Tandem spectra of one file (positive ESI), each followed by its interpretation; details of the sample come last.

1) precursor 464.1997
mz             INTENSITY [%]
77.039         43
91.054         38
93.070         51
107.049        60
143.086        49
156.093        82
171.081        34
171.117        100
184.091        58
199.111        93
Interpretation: Fragments with one fitting formula: 171.117 C13H15+, 143.086 C11H11+, 93.070 C7H9+, 91.054 C7H7+, 77.039 C6H5+. Candidate ion formulas, none certain: C26H30N3O3S+ (100% of fragment height). It comes off at 5.7 min.

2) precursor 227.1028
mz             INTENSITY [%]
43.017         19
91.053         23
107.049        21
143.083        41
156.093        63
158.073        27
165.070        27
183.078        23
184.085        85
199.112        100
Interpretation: Fragments with one fitting formula: 43.017 C2H3O+. It comes off at 5.8 min.

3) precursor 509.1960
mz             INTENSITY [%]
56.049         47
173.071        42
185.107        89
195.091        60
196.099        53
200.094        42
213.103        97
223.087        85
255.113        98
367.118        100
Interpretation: Fragments with one fitting formula: 56.049 C3H6N+. It comes off at 6.1 min.

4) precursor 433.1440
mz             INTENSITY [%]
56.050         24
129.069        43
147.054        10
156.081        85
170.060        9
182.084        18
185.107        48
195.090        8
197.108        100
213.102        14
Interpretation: Fragments with one fitting formula: 156.081 C11H10N+, 129.069 C10H9+, 56.050 C3H6N+. Candidate ion formulas, none certain: C17H25N2O11+ (93% of fragment height). It comes off at 5.9 min.

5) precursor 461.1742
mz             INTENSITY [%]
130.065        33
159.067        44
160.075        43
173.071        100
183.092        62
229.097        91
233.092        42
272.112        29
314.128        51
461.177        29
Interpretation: Fragments with one fitting formula: 130.065 C9H8N+. It comes off at 6.5 min.

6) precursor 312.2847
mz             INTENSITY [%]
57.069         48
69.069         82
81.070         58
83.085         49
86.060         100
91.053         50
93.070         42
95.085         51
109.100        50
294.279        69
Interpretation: Fragments with one fitting formula: 109.100 C8H13+, 95.085 C7H11+, 93.070 C7H9+, 91.053 C7H7+, 86.060 C4H8NO+, 83.085 C6H11+, 81.070 C6H9+, 69.069 C5H9+, 57.069 C4H9+. It comes off at 6.8 min.

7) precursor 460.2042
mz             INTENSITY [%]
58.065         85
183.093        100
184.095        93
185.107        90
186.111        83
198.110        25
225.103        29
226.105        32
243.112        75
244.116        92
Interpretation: Fragments with one fitting formula: 58.065 C3H8N+. It comes off at 6.4 min.

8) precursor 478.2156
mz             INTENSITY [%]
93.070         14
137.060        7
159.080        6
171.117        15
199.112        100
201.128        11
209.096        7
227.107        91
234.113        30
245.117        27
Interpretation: Fragments with one fitting formula: 171.117 C13H15+, 93.070 C7H9+. It comes off at 5.8 min.

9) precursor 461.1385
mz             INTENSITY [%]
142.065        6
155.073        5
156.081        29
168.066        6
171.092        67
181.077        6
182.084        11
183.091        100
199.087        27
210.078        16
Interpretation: Fragments with one fitting formula: 156.081 C11H10N+, 142.065 C10H8N+. Candidate ion formulas, none certain: C18H25N2O12+ (97% of fragment height). It comes off at 6.7 min.

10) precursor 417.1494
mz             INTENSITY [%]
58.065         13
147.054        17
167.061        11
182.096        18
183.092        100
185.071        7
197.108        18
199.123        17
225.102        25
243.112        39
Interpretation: Fragments with one fitting formula: 58.065 C3H8N+. Candidate ion formulas, none certain: C17H25N2O10+ (94% of fragment height). It comes off at 5.2 min.

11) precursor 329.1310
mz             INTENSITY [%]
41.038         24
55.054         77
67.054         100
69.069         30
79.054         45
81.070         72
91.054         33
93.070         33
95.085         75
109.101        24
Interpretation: Best ion formula, uncertain: C18H21N2O2S+. This scan alone may not settle the call. Confidence 0.78. It comes off at 6.0 min.
Peak formulas, by exact mass: 109.101: C8H13+; 95.085: C7H11+; 93.070: C7H9+; 91.054: C7H7+; 81.070: C6H9+; 79.054: C6H7+; 69.069: C5H9+; 67.054: C5H7+; 55.054: C4H7+; 41.038: C3H5+

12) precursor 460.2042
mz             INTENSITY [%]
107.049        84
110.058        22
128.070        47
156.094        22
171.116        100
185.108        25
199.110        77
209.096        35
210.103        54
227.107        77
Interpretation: Fragments with one fitting formula: 171.116 C13H15+. It comes off at 5.8 min.

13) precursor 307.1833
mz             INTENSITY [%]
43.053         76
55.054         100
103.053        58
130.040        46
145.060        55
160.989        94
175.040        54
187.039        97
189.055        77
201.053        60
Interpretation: Fragments with one fitting formula: 55.054 C4H7+, 43.053 C3H7+. It comes off at 5.6 min.

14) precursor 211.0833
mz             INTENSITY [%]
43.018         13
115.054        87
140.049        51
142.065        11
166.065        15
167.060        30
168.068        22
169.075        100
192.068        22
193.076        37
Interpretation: C13H11N2O+; most likely C13H10N2O as [M+H]+. No structure assigned. Confidence 0.89. It comes off at 5.6 min.
Peak formulas, by exact mass: 193.076: C13H9N2+ (H2O lost); 192.068: C13H8N2+•; 169.075: C11H9N2+ (C2H2O lost); 168.068: C11H8N2+•; 167.060: C11H7N2+ (C2H4O lost); 166.065: C12H8N+ (CH3NO lost); 142.065: C10H8N+ (C3H3NO lost); 140.049: C10H6N+ (C3H5NO lost); 115.054: C9H7+ (C4H4N2O lost); 43.018: C2H3O+

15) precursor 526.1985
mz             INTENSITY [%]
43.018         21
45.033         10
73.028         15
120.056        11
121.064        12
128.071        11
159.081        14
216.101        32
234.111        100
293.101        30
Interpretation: Best ion formula, uncertain: C29H33ClNO6+. Confidence 0.56. It comes off at 5.5 min.
Chance of each structure for C29H32ClNO6 [M+H]+: CCOc1cc(C2C(C(=O)OCc3ccc(OC)cc3)=C(C)NC3=C2C(=O)CC(C)(C)C3)cc(Cl)c1O 0.40; C=C1NC2=C(C(=O)CC(C)(C)C2)C(c2cc(Cl)c(O)c(OCC)c2)C1C(=O)OCc1ccc(OC)cc1 0.03; none of these 0.57
Peak formulas, by exact mass: 293.101: C15H17O6+; 234.111: C13H16NO3+; 216.101: C13H14NO2+; 159.081: C11H11O+; 128.071: C6H10NO2+; 121.064: C8H9O+; 73.028: C3H5O2+; 45.033: C2H5O+; 43.018: C2H3O+

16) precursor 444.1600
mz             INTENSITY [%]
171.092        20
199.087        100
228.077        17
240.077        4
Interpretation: Candidate ion formulas, none certain: C18H26N3O10+ (94% of fragment height). It comes off at 5.3 min.

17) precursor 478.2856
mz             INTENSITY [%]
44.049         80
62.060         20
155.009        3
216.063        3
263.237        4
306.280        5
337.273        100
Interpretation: Fragments with one fitting formula: 62.060 C2H8NO+, 44.049 C2H6N+. It comes off at 6.8 min.

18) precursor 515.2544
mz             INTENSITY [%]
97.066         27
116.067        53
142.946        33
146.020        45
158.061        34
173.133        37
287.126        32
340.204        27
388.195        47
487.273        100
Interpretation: Fragments with one fitting formula: 173.133 C13H17+. It comes off at 6.4 min.

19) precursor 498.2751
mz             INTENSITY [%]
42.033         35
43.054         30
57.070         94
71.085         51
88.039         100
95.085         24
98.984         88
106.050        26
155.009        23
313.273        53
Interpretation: Fragments with one fitting formula: 106.050 C3H8NO3+, 95.085 C7H11+, 88.039 C3H6NO2+, 71.085 C5H11+, 57.070 C4H9+, 43.054 C3H7+, 42.033 C2H4N+. It comes off at 6.8 min.

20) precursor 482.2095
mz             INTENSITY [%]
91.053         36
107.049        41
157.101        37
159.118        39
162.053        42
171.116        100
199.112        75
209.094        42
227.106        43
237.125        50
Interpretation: Fragments with one fitting formula: 171.116 C13H15+, 157.101 C12H13+. It comes off at 5.1 min.

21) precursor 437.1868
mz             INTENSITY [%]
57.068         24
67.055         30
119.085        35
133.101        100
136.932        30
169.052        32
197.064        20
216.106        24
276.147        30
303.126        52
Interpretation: Fragments with one fitting formula: 133.101 C10H13+, 119.085 C9H11+, 67.055 C5H7+. It comes off at 6.7 min.

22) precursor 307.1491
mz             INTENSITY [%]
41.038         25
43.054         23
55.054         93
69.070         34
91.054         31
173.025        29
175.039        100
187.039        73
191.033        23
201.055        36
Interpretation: Fragments with one fitting formula: 91.054 C7H7+, 69.070 C5H9+, 55.054 C4H7+, 43.054 C3H7+, 41.038 C3H5+. It comes off at 6.1 min.

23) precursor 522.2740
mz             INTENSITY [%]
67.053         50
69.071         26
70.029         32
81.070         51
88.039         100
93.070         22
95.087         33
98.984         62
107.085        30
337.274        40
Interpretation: Fragments with one fitting formula: 107.085 C8H11+, 93.070 C7H9+, 88.039 C3H6NO2+, 81.070 C6H9+, 70.029 C3H4NO+, 69.071 C5H9+. It comes off at 6.6 min.

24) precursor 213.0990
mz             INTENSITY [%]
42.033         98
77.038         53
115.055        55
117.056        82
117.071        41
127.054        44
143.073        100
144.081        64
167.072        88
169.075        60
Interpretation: Fragments with one fitting formula: 144.081 C10H10N+, 115.055 C9H7+, 77.038 C6H5+, 42.033 C2H4N+. It comes off at 5.5 min.

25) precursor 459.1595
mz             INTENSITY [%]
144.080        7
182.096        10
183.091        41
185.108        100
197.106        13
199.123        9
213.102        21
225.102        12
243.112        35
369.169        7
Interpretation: Fragments with one fitting formula: 144.080 C10H10N+. Candidate ion formulas, none certain: C19H27N2O11+ (93% of fragment height). It comes off at 5.2 min.

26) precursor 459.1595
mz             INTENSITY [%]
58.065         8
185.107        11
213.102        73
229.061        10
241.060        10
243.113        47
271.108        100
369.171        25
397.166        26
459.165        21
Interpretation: Fragments with one fitting formula: 58.065 C3H8N+. Candidate ion formulas, none certain: C23H27N2O6S+ (91% of fragment height). It comes off at 6.5 min.

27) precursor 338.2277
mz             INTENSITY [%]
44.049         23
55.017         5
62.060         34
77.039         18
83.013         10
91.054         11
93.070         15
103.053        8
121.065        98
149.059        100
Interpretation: Fragments with one fitting formula: 103.053 C8H7+, 93.070 C7H9+, 91.054 C7H7+, 83.013 C4H3O2+, 77.039 C6H5+, 62.060 C2H8NO+, 55.017 C3H3O+, 44.049 C2H6N+. It comes off at 5.3 min.

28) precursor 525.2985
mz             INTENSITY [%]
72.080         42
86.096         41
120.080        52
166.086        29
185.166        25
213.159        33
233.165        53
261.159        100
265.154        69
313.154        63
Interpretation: Candidate ion formulas, none certain: C27H45N2O6S+ (98% of fragment height). If right, neutral C27H44N2O6S, [M+H]+. Assuming C27H45N2O6S+: main product ions: 265.154 C14H21N2O3+, 261.159 C15H21N2O2+, 233.165 C14H21N2O+, 213.159 C11H21N2O2+, 185.166 C10H21N2O+, 166.086 C9H12NO2+, 120.080 C8H10N+, 86.096 C5H12N+, 72.080 C4H10N+. It comes off at 5.3 min.

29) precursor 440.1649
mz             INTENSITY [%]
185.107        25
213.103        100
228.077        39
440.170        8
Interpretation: Candidate ion formulas, none certain: C19H26N3O9+ (100% of fragment height). If right, neutral C19H25N3O9, [M+H]+. Assuming C19H26N3O9+: fragments: 228.077 C12H10N3O2+, 213.103 C13H13N2O+, 185.107 C12H13N2+. It comes off at 5.3 min.

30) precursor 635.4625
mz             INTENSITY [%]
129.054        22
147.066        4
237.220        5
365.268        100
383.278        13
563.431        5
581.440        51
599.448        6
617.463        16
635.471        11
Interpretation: Candidate ion formulas, none certain: C36H63N2O7+ (83% of fragment height). It comes off at 6.6 min.

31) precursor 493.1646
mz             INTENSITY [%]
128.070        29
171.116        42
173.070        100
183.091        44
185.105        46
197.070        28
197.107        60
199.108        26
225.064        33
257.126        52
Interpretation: Candidate ion formulas, none certain: C19H29N2O13+ (92% of fragment height). It comes off at 5.6 min.

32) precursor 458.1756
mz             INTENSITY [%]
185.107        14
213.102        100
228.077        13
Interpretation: Candidate ion formulas, none certain: C19H28N3O10+ (92% of fragment height). It comes off at 5.7 min.

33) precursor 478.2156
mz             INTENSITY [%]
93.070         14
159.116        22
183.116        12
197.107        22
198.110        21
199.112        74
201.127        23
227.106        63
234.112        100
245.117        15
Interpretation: Fragments with one fitting formula: 159.116 C12H15+, 93.070 C7H9+. It comes off at 6.2 min.

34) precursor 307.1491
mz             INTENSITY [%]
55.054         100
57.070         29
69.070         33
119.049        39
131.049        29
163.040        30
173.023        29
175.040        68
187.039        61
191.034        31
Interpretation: Fragments with one fitting formula: 69.070 C5H9+, 57.070 C4H9+, 55.054 C4H7+. It comes off at 6.8 min.

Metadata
Sample origin: Penicillium atrosanguineum
Instrument: 6545 Q-TOF LC/MS
Preparation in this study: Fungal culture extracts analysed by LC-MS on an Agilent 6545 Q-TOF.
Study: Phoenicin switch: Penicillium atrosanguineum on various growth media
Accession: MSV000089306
